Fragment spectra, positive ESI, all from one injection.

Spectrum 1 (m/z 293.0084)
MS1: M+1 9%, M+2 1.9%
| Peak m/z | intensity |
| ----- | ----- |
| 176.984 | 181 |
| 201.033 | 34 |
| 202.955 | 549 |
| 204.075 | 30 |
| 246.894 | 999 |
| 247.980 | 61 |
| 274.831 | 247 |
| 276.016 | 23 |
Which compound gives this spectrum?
Reads as inorganic or metal-containing ion. This scan alone may not settle the call. Elutes at 7.3 min. Collision energy 35.

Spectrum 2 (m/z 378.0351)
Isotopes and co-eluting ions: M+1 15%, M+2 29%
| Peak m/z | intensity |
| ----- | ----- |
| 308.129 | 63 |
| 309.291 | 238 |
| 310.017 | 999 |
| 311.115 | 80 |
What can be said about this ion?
Reads as inorganic or metal-containing ion. This scan alone may not settle the call. Elutes at 7.3 min. Collision energy 35.

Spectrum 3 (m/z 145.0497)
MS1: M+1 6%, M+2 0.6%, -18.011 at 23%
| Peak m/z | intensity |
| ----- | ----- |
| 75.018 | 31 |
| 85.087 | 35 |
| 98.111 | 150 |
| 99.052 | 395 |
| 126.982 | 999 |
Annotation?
Tentative composition C6H9O4+. This scan alone may not settle the call. Much of the strong signal is not assigned to this ion. Elutes at 7.3 min. Collision energy 35.

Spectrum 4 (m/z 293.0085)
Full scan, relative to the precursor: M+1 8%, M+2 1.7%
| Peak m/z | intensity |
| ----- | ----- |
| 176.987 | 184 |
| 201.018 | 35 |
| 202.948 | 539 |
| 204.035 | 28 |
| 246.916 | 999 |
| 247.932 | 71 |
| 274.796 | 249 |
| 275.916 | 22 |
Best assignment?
Reads as inorganic or metal-containing ion. Elutes at 7.3 min. Collision energy 35.

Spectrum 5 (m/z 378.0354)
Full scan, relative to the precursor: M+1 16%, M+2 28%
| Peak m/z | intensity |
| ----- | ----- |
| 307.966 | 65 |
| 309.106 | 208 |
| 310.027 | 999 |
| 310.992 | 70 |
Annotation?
Reads as inorganic or metal-containing ion. This scan alone may not settle the call. Elutes at 7.3 min. Collision energy 35.

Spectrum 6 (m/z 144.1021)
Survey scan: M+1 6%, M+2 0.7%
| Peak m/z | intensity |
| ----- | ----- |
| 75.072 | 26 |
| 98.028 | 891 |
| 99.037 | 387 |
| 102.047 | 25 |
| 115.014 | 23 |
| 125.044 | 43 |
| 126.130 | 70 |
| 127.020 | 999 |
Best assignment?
Tentative composition C7H14NO2+. Much of the strong signal is not assigned to this ion. Elutes at 7.3 min. Collision energy 35.

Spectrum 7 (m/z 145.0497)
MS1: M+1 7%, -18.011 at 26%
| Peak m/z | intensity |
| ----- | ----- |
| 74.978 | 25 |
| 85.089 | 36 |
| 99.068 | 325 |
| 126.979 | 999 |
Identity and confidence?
Tentative composition C6H9O4+. This scan alone may not settle the call. Much of the strong signal is not assigned to this ion. Elutes at 7.3 min. Collision energy 35.

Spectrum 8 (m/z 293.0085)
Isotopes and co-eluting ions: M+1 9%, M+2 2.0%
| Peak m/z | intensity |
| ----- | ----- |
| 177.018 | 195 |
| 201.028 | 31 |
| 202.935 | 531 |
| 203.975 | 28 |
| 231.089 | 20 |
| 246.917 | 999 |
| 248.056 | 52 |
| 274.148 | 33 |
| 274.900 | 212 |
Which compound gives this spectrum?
Reads as inorganic or metal-containing ion. Elutes at 7.4 min. Collision energy 35.

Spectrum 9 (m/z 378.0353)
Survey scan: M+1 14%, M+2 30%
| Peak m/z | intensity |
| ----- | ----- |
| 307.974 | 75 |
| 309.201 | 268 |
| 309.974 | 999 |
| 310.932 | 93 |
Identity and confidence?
Reads as inorganic or metal-containing ion. Elutes at 7.4 min. Collision energy 35.

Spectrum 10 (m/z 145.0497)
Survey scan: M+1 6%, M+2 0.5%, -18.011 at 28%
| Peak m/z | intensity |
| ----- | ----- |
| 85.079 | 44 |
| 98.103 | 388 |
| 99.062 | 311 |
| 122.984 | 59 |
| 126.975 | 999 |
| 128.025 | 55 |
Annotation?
Tentative composition C6H9O4+. This scan alone may not settle the call. Much of the strong signal is not assigned to this ion. Elutes at 7.4 min. Collision energy 35.

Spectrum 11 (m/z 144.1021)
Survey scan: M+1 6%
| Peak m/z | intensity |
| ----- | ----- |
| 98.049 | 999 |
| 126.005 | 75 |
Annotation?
Tentative composition C7H14NO2+. Much of the strong signal is not assigned to this ion. Elutes at 7.4 min. Collision energy 35.

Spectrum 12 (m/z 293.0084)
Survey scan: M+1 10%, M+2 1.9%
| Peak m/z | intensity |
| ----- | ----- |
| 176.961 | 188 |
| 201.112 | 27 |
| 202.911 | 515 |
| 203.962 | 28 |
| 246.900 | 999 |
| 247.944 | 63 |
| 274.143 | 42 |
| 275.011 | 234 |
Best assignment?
Reads as inorganic or metal-containing ion. Elutes at 7.4 min. Collision energy 35.

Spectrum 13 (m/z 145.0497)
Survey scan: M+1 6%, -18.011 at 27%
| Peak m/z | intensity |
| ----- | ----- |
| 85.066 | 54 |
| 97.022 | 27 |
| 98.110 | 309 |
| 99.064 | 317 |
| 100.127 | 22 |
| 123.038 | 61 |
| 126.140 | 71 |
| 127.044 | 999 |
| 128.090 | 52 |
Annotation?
Tentative composition C6H9O4+. This scan alone may not settle the call. Much of the strong signal is not assigned to this ion. Elutes at 7.4 min. Collision energy 35.

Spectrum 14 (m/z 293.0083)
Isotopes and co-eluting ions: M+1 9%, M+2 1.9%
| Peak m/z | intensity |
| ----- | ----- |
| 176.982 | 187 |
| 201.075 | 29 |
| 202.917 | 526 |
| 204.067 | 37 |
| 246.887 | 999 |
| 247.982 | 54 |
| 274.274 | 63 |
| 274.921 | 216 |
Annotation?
Reads as inorganic or metal-containing ion. Elutes at 7.4 min. Collision energy 35.

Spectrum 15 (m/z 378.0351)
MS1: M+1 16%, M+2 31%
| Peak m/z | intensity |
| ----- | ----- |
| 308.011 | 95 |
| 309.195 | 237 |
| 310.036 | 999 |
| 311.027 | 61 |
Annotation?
Reads as inorganic or metal-containing ion. This scan alone may not settle the call. Elutes at 7.4 min. Collision energy 35.

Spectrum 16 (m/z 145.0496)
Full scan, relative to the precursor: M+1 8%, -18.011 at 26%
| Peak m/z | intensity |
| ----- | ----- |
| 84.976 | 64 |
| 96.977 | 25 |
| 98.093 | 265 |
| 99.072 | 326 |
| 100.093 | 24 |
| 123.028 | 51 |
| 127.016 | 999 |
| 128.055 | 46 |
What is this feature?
Tentative composition C6H9O4+. This scan alone may not settle the call. Much of the strong signal is not assigned to this ion. Elutes at 7.4 min. Collision energy 35.

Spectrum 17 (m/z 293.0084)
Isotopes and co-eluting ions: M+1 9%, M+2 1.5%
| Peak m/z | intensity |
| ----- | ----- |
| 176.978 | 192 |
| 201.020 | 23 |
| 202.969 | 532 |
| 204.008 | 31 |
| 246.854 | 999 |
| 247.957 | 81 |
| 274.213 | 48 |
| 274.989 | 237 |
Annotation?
Reads as inorganic or metal-containing ion. Elutes at 7.4 min. Collision energy 35.

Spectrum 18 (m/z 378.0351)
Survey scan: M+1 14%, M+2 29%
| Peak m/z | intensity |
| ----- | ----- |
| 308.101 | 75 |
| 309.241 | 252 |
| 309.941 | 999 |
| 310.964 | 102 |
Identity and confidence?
Reads as inorganic or metal-containing ion. This scan alone may not settle the call. Elutes at 7.5 min. Collision energy 35.

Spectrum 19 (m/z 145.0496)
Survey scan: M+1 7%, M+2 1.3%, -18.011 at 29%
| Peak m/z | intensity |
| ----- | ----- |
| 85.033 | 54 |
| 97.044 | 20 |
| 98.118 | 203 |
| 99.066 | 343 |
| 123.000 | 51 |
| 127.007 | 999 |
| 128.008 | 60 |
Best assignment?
Tentative composition C6H9O4+. This scan alone may not settle the call. Much of the strong signal is not assigned to this ion. Elutes at 7.5 min. Collision energy 35.

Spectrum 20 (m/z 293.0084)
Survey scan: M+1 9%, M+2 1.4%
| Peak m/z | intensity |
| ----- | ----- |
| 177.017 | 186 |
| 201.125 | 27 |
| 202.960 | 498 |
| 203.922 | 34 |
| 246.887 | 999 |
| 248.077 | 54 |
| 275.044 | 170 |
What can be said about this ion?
Reads as inorganic or metal-containing ion. Elutes at 7.5 min. Collision energy 35.

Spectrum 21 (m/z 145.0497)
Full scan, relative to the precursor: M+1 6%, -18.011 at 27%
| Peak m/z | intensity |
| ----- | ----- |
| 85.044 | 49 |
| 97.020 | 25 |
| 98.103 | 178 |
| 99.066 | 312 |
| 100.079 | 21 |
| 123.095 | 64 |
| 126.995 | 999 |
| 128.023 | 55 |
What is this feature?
Tentative composition C6H9O4+. This scan alone may not settle the call. Much of the strong signal is not assigned to this ion. Elutes at 7.5 min. Collision energy 35.

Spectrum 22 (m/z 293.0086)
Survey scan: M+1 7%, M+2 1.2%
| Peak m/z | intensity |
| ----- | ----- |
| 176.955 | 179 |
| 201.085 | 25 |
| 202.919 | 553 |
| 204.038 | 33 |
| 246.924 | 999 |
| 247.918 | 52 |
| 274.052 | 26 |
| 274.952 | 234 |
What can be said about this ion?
Reads as inorganic or metal-containing ion. Elutes at 7.5 min. Collision energy 35.

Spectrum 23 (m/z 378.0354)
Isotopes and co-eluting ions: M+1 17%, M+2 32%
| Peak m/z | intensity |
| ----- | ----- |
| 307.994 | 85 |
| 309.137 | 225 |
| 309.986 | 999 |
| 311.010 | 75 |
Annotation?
Reads as inorganic or metal-containing ion. This scan alone may not settle the call. Elutes at 7.5 min. Collision energy 35.

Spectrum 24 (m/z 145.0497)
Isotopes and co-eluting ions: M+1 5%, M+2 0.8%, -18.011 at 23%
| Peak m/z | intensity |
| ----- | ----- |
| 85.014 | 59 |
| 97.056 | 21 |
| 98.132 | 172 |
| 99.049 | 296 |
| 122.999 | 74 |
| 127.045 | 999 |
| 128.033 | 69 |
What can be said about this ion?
Tentative composition C6H9O4+. This scan alone may not settle the call. Much of the strong signal is not assigned to this ion. Elutes at 7.5 min. Collision energy 35.

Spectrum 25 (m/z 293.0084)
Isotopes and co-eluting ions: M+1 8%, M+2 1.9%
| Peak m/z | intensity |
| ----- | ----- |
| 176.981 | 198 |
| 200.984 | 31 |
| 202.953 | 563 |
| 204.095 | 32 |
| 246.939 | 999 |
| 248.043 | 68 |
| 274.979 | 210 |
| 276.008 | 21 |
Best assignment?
Reads as inorganic or metal-containing ion. Elutes at 7.5 min. Collision energy 35.

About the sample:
Listed for the study as a whole: Jatropha curcas, blank sample
MS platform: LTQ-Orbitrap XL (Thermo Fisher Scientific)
Sample metadata: tissue: fruit; isolate: KDRI2022_SE15_JC0004; dev stage: stage 4
Dataset: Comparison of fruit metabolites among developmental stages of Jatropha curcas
